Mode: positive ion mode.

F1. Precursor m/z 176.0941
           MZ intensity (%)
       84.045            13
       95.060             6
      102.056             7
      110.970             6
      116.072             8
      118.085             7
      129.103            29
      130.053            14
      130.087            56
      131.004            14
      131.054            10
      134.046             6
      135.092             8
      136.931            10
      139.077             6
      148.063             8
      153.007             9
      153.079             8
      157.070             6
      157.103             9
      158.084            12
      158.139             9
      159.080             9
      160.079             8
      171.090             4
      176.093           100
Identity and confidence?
Neutral losses: H2O to 158.084, C2H4 to 148.063, C2H6O to 130.053, C2H4O2 to 116.072. Low-mass fragments fit 116.072 C5H10NO2+, 102.056 C4H8NO2+, 84.045 C4H6NO+. It comes off at 0.7 min.

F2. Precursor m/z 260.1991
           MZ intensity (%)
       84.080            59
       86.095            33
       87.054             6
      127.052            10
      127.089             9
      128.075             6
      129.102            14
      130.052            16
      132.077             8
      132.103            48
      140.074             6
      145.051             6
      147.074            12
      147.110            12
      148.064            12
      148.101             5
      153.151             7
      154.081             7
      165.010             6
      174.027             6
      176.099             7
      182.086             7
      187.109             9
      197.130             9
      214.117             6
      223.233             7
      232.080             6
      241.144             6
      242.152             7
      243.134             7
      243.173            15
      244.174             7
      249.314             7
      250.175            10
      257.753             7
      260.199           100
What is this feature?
Best ion formula, uncertain: C12H26N3O3+. It comes off at 0.6 min.

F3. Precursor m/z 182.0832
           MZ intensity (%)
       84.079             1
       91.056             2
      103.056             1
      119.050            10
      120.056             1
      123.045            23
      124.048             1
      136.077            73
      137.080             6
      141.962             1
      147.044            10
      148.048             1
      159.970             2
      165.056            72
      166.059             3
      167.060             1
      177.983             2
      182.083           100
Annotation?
[M+H]+ of C9H11NO3, probably Tyrosine, NC(Cc1ccc(O)cc1)C(=O)O. It comes off at 0.6 min.
Peak assignments: 182.083: C9H12NO3+ (precursor); 165.056: C9H9O3+ loss of NH3; 147.044: C9H7O2+ loss of H2O + NH3; 136.077: C8H10NO+ tyrosine immonium; 123.045: C7H7O2+ loss of C2H5NO; 119.050: C8H7O+ loss of CH5NO2
Chance of each structure for C9H11NO3 [M+H]+: Tyrosine, NC(Cc1ccc(O)cc1)C(=O)O, p=90%; other, p=10%

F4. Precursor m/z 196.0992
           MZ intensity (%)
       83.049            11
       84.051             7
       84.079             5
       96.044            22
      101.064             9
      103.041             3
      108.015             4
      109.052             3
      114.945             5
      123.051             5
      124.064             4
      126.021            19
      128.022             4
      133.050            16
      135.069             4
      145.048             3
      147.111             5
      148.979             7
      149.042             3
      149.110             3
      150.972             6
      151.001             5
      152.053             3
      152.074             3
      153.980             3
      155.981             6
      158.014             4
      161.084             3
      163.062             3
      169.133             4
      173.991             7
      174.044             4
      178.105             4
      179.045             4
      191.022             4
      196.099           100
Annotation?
Best ion formula, uncertain: C10H14NO3+. This scan alone may not settle the call. It comes off at 0.7 min.

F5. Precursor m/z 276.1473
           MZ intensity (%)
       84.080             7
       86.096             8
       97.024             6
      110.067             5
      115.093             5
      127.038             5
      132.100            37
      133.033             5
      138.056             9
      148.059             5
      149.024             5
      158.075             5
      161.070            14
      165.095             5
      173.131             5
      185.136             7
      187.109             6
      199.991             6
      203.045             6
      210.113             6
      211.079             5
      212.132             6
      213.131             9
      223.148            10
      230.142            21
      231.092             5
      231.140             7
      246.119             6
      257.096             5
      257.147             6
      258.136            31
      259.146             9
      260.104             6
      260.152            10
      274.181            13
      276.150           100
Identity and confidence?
Neutral losses: H2O to 258.136, C2H7N to 231.092, CH2O2 to 230.142, CH2O2 + H2O to 212.132. Low-mass fragments fit 86.096 C5H12N+, 84.080 C5H10N+. It comes off at 0.6 min.

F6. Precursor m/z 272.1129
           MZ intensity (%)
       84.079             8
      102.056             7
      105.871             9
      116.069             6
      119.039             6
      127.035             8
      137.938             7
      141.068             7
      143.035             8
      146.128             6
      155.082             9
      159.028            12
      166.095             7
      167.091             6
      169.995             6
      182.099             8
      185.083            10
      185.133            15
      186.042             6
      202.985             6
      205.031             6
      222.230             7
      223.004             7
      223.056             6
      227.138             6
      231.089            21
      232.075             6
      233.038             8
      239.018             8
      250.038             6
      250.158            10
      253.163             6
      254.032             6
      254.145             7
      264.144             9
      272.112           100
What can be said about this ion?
Best ion formula, uncertain: C10H19NNaO6+. This ion alone may not settle the call. It comes off at 0.7 min.

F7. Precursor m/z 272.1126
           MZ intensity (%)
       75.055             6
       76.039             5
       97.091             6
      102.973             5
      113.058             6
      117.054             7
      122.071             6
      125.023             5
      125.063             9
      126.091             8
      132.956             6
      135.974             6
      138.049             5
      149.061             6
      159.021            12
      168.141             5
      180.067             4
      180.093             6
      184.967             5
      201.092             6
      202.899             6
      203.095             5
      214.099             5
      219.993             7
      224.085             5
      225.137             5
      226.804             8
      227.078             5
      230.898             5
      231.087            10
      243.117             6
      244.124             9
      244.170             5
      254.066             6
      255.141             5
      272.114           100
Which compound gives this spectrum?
Best ion formula, uncertain: C10H19NNaO6+. This ion alone may not settle the call. It comes off at 0.7 min.

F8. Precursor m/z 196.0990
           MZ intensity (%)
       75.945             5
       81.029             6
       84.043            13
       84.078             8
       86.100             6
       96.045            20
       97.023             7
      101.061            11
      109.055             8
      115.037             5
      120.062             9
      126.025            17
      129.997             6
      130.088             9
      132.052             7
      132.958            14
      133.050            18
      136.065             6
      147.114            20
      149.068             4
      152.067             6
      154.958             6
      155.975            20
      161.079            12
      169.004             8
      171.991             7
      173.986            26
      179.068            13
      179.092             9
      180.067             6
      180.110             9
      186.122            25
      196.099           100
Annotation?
Best ion formula, uncertain: C10H14NO3+. This scan alone may not settle the call. It comes off at 0.7 min.

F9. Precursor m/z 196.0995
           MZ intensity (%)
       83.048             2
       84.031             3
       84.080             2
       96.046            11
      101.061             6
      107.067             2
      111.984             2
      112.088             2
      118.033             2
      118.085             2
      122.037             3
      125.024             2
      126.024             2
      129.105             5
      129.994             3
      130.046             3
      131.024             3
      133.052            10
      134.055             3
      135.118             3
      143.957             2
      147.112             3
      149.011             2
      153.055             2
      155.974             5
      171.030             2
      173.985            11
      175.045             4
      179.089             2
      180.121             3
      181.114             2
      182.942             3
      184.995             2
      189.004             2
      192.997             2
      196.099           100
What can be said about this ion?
Unassigned. It comes off at 0.7 min.

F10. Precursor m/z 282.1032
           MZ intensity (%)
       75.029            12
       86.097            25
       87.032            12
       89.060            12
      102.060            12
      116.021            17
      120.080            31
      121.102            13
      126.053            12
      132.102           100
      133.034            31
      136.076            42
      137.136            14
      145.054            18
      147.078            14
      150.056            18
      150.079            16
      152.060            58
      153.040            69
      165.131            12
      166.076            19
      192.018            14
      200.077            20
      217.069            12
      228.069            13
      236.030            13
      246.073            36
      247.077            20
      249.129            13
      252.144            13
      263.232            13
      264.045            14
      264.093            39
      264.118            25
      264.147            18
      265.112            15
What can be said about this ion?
Neutral losses: H2O to 264.093. Low-mass fragments fit 121.102 C9H13+, 89.060 C4H9O2+, 86.097 C5H12N+. It comes off at 0.6 min.

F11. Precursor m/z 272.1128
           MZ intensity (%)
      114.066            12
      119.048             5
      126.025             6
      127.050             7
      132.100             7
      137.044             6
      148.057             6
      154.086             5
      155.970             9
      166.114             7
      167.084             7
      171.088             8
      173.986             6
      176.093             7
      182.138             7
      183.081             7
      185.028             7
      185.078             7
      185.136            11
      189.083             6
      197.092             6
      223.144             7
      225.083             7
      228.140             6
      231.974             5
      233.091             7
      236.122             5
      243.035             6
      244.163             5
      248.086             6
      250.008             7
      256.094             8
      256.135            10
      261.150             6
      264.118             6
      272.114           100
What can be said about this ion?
Composition C10H19NNaO6+; not identified further. This ion alone may not settle the call. It comes off at 0.6 min.

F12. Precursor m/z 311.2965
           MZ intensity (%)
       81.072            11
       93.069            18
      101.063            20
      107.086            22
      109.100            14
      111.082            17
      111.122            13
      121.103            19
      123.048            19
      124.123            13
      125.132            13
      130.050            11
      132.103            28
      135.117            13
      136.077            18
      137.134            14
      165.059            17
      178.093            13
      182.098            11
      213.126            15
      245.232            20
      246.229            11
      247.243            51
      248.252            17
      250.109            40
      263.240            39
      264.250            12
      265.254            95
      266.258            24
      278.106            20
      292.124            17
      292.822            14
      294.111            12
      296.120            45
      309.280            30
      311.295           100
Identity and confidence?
Best ion formula, uncertain: C20H39O2+. It comes off at 0.7 min.

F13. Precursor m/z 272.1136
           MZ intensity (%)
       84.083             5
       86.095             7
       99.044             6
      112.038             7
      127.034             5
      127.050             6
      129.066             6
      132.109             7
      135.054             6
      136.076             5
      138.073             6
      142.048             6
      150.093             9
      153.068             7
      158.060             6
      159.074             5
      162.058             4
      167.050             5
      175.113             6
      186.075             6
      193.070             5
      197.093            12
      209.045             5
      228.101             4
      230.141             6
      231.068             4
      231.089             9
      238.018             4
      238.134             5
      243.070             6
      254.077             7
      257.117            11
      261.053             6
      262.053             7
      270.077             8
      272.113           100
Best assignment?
Best ion formula, uncertain: C10H19NNaO6+. This ion alone may not settle the call. It comes off at 0.7 min.

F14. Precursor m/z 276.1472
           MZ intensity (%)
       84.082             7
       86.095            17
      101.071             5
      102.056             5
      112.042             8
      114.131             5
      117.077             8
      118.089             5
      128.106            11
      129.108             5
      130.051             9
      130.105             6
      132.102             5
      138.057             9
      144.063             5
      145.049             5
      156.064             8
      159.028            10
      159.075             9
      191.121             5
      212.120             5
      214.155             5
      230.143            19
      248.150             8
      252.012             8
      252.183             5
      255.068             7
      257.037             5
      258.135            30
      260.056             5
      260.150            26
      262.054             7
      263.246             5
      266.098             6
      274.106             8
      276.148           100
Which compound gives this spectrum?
Best ion formula, uncertain: C12H22NO6+. This scan alone may not settle the call. It comes off at 0.7 min.

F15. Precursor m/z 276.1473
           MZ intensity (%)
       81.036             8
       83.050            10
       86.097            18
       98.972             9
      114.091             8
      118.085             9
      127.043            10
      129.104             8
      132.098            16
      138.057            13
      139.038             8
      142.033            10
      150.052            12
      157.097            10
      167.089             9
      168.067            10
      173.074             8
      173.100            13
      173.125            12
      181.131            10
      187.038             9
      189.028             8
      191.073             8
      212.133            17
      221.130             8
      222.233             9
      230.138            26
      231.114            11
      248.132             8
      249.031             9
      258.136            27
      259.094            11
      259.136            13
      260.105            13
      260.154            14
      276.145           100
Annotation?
Best ion formula, uncertain: C12H22NO6+. This scan alone may not settle the call. It comes off at 0.6 min.

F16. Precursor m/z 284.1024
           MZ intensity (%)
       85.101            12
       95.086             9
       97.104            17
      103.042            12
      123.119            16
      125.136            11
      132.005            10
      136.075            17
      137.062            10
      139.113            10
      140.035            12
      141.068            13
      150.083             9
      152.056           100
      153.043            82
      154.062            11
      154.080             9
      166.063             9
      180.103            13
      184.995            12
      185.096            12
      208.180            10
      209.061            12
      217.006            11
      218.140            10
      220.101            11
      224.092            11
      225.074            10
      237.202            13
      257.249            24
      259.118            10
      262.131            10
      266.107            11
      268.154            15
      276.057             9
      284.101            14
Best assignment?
Ion C10H14N5O5+, likely [M+H]+ of C10H13N5O5; structure open. This scan alone may not settle the call. It comes off at 0.7 min.
Peak assignments: 284.101: C10H14N5O5+ (precursor); 184.995: C4HN4O5+ loss of C6H13N; 166.063: C7H8N3O2+ loss of C3H6N2O3; 141.068: C6H9N2O2+ loss of C4H5N3O3; 140.035: C6H6NO3+ loss of C4H8N4O2; 95.086: C7H11+ loss of C3H3N5O5

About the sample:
Sample origin: Mus musculus
MS platform: maXis
Preparation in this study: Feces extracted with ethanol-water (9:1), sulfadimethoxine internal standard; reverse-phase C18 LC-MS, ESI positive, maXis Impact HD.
Material: feces
Time: 6 months
Extract: ethanol-water (9:1)
Genotype: Cd8a knockout
Antibiotics: none
Treatment: normal chow diet
Health: CD8KO
Method: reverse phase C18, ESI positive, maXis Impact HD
Strain: C57Bl/6
Dataset: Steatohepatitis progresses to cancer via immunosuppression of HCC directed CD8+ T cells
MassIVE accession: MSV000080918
